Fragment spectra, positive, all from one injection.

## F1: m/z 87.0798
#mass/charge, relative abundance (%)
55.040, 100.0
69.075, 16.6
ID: Tentative composition C5H11O+. This scan alone may not settle the call. Some main peaks are unassigned, so the spectrum may be mixed. It comes off at 13.3 min.

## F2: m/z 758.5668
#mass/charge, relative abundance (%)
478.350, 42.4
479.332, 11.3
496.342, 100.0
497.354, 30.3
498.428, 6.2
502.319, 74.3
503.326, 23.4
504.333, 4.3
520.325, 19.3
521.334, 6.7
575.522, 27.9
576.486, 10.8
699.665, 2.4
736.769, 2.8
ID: Tentative composition C42H81NO8P+. This scan alone may not settle the call. It comes off at 13.3 min.

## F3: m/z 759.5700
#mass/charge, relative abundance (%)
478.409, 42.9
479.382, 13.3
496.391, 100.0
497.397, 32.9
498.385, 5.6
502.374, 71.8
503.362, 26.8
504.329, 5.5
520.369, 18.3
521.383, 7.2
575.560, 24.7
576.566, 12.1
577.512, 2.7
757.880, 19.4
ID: Tentative composition C42H81NO8P+. The selected precursor is its M+1 isotope peak. It comes off at 13.3 min.

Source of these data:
Organism or sample type: Homo sapiens
Acquired on: LTQ Orbitrap Velos (Thermo Scientific)
Study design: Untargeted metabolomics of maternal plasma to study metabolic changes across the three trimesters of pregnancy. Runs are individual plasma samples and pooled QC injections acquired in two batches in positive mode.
Material: maternal plasma
Project: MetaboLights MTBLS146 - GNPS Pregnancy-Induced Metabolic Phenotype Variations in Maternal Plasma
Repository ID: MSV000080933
